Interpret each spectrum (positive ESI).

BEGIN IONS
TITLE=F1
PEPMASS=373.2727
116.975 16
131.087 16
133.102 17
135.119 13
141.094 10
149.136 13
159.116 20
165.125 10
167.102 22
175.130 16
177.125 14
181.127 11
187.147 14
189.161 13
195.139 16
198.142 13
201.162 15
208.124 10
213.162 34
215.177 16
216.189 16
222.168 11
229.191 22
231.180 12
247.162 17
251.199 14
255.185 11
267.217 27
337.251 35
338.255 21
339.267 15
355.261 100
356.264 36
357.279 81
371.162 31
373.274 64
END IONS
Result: Ion formula C24H37O3+; adduct and structure open. Eluted at 5.5 min.

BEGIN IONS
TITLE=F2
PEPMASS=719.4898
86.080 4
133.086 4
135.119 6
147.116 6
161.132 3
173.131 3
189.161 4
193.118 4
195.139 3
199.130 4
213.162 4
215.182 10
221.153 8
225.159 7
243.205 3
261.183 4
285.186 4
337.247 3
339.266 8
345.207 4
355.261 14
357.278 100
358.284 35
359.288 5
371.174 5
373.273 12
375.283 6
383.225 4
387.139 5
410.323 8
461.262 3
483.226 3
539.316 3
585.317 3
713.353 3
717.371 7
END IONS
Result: Ion formula probably C36H72NaO12+. Another ion of the same compound would help confirm this. Estimated probability 0.55. Eluted at 5.5 min.
Peak assignments: 133.086 C6H13O3+; 147.116 C11H15+; 193.118 C10H18NaO2+; 221.153 C14H21O2+; 357.278 C24H37O2+; 373.273 C24H37O3+

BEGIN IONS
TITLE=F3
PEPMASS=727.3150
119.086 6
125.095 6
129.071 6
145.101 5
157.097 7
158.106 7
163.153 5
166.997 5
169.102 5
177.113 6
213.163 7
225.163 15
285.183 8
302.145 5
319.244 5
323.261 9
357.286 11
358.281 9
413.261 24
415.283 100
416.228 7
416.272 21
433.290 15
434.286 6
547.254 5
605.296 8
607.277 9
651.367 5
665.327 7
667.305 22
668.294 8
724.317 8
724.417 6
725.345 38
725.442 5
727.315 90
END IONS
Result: Ion formula probably C33H52NaO16+. Another ion of the same compound would help confirm this. Estimated probability 0.67. Eluted at 5.5 min.
Peak assignments: 119.086 C9H11+; 125.095 C8H13O+; 129.071 C10H9+; 145.101 C11H13+; 213.163 C16H21+; 225.163 C17H21+; 433.290 C24H42NaO5+; 605.296 C32H45O11+ loss of CH7NaO5; 607.277 C31H43O12+ loss of C2H9NaO4; 727.315 C33H52NaO16+ (precursor)

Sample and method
Source: Homo sapiens
Acquired on: maXis
Study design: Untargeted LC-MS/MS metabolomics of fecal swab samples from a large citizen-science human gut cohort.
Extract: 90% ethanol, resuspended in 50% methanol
Clinical group: unhealthy (not otherwise specified)
Material: feces
Study: AmericanGut3K dataset
